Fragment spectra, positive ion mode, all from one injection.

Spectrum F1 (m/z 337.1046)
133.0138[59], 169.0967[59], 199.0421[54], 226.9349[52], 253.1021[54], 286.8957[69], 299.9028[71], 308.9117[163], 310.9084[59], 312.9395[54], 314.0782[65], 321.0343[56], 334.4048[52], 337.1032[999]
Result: Tentative composition C18H18NaO5+. This ion alone may not settle the call. RT = 7.6 min

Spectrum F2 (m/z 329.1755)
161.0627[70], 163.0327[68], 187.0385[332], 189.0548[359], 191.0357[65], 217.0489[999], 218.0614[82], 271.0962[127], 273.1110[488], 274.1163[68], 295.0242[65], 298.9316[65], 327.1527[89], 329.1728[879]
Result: Ion C20H25O4+, likely [M+H]+ of C20H24O4; structure open. RT = 7.6 min.
Ranked candidates for C20H24O4 [M+H]+: 0.14 CC(C)=CCc1c(O)c(CC=C(C)C)c2oc(C)cc(=O)c2c1O; 0.86 not listed
Peaks: 329.1728 precursor; 273.1110 C16H17O4+ loss of C4H8; 271.0962 C16H15O4+ loss of C4H10; 217.0489 C12H9O4+; 189.0548 C11H9O3+; 187.0385 C11H7O3+

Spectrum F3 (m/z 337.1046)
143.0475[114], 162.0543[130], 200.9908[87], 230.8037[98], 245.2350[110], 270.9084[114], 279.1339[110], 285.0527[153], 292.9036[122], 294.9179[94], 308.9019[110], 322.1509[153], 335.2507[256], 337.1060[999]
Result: Tentative composition C18H18NaO5+. This ion alone may not settle the call. RT = 7.5 min

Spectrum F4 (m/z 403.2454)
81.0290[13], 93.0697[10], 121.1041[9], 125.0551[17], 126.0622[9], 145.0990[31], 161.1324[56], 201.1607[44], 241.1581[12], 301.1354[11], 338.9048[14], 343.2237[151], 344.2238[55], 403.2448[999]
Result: Tentative composition C22H36NaO5+. RT = 7.6 min.
Peaks: 403.2448 precursor; 343.2237 C20H32NaO3+ loss of C2H4O2; 241.1581 C15H22NaO+; 161.1324 C12H17+; 93.0697 C7H9+

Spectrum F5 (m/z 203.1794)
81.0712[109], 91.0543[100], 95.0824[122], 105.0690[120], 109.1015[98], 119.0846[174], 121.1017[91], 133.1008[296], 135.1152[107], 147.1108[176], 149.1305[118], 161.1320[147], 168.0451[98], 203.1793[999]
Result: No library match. Formula: undetermined. Precursor loses C3H6 to 161.1320. By mass alone: 121.1017 C9H13+, 109.1015 C8H13+, 91.0543 C7H7+, 81.0712 C6H9+. Commonly read as 91.0543 (benzyl or tropylium), though other structures fit. RT = 7.4 min

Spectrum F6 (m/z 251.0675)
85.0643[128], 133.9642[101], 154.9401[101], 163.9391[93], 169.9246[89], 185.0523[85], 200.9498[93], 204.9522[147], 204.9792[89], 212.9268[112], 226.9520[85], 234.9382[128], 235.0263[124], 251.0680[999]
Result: Ion formula C14H12NaO3+; adduct and structure open. This ion alone may not settle the call. RT = 7.5 min

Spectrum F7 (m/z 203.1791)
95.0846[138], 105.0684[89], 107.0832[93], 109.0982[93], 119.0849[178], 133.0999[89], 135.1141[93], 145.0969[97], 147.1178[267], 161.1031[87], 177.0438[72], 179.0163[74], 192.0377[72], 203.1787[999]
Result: Ion formula C15H23+; adduct and structure open. RT = 7.5 min

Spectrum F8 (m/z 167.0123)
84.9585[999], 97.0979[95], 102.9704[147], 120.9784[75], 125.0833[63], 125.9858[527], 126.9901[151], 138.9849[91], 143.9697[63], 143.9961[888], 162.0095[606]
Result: Likely inorganic or metal-containing ion. RT = 7.6 min

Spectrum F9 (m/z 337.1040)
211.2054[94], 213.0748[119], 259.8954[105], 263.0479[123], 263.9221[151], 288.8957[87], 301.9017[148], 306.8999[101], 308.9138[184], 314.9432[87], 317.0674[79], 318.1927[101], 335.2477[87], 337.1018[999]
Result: Ion formula C18H18NaO5+; adduct and structure open. This ion alone may not settle the call. RT = 7.5 min

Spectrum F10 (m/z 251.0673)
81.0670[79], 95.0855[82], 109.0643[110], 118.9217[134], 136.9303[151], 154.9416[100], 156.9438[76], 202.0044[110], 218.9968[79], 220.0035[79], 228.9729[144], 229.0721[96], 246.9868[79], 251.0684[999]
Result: Tentative composition C14H12NaO3+. This ion alone may not settle the call. RT = 7.5 min

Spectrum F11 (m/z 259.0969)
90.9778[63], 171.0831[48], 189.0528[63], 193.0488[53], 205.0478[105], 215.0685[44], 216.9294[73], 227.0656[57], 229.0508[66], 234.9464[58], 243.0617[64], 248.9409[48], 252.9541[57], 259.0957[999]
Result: Tentative composition C15H15O4+. RT = 7.5 min

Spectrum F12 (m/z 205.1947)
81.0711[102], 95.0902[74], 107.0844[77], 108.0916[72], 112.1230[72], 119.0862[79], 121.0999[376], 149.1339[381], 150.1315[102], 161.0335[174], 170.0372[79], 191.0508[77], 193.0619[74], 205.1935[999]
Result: Ion formula C15H25+; adduct and structure open. RT = 7.7 min

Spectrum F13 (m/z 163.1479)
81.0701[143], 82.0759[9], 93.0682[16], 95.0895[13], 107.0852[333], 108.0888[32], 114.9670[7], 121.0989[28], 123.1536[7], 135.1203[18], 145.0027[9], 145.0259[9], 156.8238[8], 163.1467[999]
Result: Ion formula C12H19+; adduct and structure open. This scan alone may not settle the call. RT = 7.4 min.
Peaks: 163.1467 precursor; 107.0852 C8H11+ loss of C4H8; 81.0701 C6H9+ loss of C6H10

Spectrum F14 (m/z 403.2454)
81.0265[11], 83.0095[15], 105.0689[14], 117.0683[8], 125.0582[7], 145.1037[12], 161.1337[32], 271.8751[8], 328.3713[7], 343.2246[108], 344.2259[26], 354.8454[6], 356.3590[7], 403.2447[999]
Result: Tentative composition C22H36NaO5+. RT = 7.7 min.
Ranked candidates for C22H36O5 [M+Na]+: 0.08 CC(=O)OC1CCC2(C)CC23CCC2CC(C)(C(O)CO)CC(O)C2(C)C13; 0.06 CC(=O)OC1CC(C)(O)C(CCC(C)=CC(=O)O)C2(C)CCCC(C)(C)C12; 0.04 COC(=O)C1CCC2C3(C)CCCC(C)(C)C3CC(OC(C)=O)C2(C)C1O; 0.82 not listed
Peaks: 403.2447 precursor; 343.2246 C20H32NaO3+ loss of C2H4O2; 161.1337 C12H17+; 105.0689 C8H9+; 83.0095 C2H4NaO2+

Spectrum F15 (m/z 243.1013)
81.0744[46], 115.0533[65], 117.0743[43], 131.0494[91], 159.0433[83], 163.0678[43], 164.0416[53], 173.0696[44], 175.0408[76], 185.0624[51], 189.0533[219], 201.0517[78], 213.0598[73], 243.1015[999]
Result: Ion formula C15H15O3+; adduct and structure open. RT = 7.5 min

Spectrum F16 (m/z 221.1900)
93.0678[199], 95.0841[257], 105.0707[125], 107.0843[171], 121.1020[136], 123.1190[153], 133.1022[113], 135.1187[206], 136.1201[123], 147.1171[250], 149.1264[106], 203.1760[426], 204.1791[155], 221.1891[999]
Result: Ion formula C15H25O+; adduct and structure open. RT = 7.4 min

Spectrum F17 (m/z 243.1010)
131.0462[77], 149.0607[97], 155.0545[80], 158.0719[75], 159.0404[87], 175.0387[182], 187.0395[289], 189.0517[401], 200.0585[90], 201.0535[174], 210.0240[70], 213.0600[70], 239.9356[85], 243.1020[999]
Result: Ion formula C15H15O3+; adduct and structure open. RT = 7.5 min

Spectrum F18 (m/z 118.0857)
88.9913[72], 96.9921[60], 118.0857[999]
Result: Ion formula C5H12NO2+; adduct and structure open. This scan alone may not settle the call. RT = 7.5 min

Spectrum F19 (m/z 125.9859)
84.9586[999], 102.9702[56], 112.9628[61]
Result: Likely inorganic or metal-containing ion. RT = 7.7 min

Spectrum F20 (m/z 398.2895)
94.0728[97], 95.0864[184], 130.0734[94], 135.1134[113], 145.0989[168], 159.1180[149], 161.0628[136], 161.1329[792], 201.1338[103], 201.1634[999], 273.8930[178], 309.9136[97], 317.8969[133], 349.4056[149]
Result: Tentative composition C22H40NO5+. RT = 7.7 min.
Peaks: 201.1634 C15H21+; 161.1329 C12H17+; 159.1180 C12H15+; 95.0864 C7H11+

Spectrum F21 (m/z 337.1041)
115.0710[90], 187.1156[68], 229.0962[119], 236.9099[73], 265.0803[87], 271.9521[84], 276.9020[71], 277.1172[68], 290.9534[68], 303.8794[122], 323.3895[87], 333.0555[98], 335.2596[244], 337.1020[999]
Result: Ion formula C18H18NaO5+; adduct and structure open. This ion alone may not settle the call. RT = 7.5 min

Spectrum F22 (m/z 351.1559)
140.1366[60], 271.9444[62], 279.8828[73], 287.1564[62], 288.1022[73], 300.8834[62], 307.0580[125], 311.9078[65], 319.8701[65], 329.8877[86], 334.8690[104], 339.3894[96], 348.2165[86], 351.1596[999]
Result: Ion formula C20H24NaO4+; adduct and structure open. This ion alone may not settle the call. RT = 7.6 min

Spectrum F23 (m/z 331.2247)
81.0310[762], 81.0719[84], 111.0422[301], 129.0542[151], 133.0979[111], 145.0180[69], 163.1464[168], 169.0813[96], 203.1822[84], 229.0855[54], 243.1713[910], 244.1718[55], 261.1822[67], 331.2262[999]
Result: Tentative composition C19H32NaO3+. RT = 7.5 min.
Ranked candidates for C19H32O3 [M+Na]+: 0.23 CC1=CC2C(CC1OC(=O)C(C)C)C(C)CCC2C(C)(C)O; 0.77 not listed
Peaks: 331.2262 precursor; 261.1822 C15H26NaO2+ loss of C4H6O; 243.1713 C15H24NaO+ loss of C4H8O2; 129.0542 C6H9O3+; 111.0422 C4H8NaO2+; 81.0310 C3H6NaO+

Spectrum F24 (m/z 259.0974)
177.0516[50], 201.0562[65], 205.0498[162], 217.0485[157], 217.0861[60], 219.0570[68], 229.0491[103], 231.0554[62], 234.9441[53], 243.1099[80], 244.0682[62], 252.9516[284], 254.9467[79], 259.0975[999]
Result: Ion formula C15H15O4+; adduct and structure open. This scan alone may not settle the call. RT = 7.5 min

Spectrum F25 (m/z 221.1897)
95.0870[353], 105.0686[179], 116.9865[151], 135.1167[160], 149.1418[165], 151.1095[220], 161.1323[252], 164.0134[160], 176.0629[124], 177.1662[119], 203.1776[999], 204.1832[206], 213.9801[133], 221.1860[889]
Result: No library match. Formula: undetermined. Precursor loses H2O to 203.1776. By mass alone: 161.1323 C12H17+, 135.1167 C10H15+. RT = 7.5 min

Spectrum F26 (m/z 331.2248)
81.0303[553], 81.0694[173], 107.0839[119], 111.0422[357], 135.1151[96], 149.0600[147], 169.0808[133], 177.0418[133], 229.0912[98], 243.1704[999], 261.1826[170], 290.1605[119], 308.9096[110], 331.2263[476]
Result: Tentative composition C19H32NaO3+. This scan alone may not settle the call. RT = 7.4 min.
Ranked candidates for C19H32O3 [M+Na]+: 0.14 CC1=CC2C(CC1OC(=O)C(C)C)C(C)CCC2C(C)(C)O; 0.86 not listed
Peaks: 331.2263 precursor; 243.1704 C15H24NaO+ loss of C4H8O2; 149.0600 C9H9O2+; 111.0422 C4H8NaO2+; 81.0694 C6H9+; 81.0303 C3H6NaO+

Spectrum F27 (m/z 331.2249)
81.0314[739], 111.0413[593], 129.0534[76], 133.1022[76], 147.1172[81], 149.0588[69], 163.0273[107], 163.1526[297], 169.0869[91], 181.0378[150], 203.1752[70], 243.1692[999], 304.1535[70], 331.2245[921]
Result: Tentative composition C19H32NaO3+. RT = 7.4 min

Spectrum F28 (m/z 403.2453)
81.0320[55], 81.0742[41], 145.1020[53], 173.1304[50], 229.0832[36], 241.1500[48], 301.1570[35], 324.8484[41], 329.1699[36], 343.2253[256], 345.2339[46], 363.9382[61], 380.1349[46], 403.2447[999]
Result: Tentative composition C22H36NaO5+. RT = 7.6 min.
Peaks: 403.2447 precursor; 329.1699 C18H26NaO4+ loss of C4H10O; 229.0832 C12H14NaO3+; 145.1020 C11H13+

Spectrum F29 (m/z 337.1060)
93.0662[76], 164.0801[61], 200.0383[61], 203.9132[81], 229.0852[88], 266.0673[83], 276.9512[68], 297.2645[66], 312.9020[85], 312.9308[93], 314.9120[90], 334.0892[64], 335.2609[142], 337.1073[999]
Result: Ion formula C18H18NaO5+; adduct and structure open. This ion alone may not settle the call. RT = 7.6 min

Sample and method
Sample origin: Citrus sinensis
MS platform: maXis 4G
Study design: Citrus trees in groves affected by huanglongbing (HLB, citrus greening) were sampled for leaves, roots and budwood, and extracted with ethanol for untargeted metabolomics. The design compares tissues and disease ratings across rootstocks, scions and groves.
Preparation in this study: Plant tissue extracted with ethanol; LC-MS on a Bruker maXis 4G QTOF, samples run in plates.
Material: Roots
Strain: Parson Brown
Genotype: rootstock: Sour Orange
Health: Sick
Hlb disease rating: 3.5
Project: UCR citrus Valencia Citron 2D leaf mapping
